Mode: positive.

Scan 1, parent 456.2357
85.0415 60
86.0963 124 C5H12N+
95.0921 60
104.1081 282
110.0723 87
116.0696 117 C5H10NO2+
123.0733 64
127.0704 55
135.1170 98 C10H15+
136.0395 186 C7H6NO2+
146.0633 141
147.0425 158
172.0429 97
177.0592 114
184.0731 999 C5H15NO4P+
185.0766 114
187.1465 72
191.1180 56
195.1235 59
196.0677 74
197.1302 96 C8H22O3P+
204.0993 62
215.1005 62
217.1248 70
230.1548 63
239.0863 63
239.1231 67
253.1081 85
259.0130 63
265.1513 67
273.1695 67 C14H25O5+
277.0584 72
315.1391 115
382.1369 58
437.3018 55
438.2257 126 C19H37NO8P+
ID: Tentatively the lipid LPC 11:1;O2 (C19H38NO9P, [M+H]+). (p = 0.63). It comes off at 4.0 min.

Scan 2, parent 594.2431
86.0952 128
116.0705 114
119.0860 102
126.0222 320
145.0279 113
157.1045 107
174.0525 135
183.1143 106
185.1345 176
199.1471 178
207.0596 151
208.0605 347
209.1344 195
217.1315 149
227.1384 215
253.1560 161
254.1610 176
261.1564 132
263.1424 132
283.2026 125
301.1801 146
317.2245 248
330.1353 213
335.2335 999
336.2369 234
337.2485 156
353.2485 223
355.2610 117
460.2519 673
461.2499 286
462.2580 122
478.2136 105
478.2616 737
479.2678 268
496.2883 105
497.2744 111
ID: Small ions: 119.0860 C9H11+, 116.0705 C5H10NO2+. No formula scored well. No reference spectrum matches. It comes off at 4.0 min.

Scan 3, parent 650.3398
100.0744 72
112.1131 56
116.0676 163
146.0816 60 C6H12NO3+
190.0450 113 C5H8N3O5+
195.1482 113 C11H19N2O+
203.1032 133 C8H15N2O4+
206.1174 66 C12H16NO2+
207.0629 191 C9H9N3O3+•
213.1173 76
213.1559 166
229.1565 56
230.1286 65 C13H16N3O+
233.1614 84
241.1495 166 C7H21N4O5+
247.1278 999 C10H19N2O5+
248.1303 223
250.1244 128
256.1262 60
257.1267 87
263.1369 290
274.1366 117
279.1757 61
301.1649 56
324.1930 104
342.2033 117
344.1768 77 C10H26N5O8+
360.1434 98 C19H22NO6+
360.2119 517 C16H30N3O6+
361.2112 107 C20H29N2O4+
363.2188 78
370.2027 111
388.2043 285 C12H30N5O9+
389.2054 112
390.2193 58 C12H32N5O9+
535.2666 97
ID: Ion C31H48N5O10+, likely [M+H]+ of C31H47N5O10; structure open. (p = 0.76). It comes off at 3.8 min.

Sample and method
Source: Mus musculus
MS platform: maXis
Study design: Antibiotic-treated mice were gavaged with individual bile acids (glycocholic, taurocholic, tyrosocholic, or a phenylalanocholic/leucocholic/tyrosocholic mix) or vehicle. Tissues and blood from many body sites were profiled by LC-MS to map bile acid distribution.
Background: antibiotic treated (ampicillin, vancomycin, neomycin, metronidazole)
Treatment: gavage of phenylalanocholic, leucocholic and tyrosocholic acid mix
Health: healthy
Extract: methanol-water (7:3)
Material: feces
Method: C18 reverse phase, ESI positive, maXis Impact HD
Project: Antibiotic Mice All Tissue
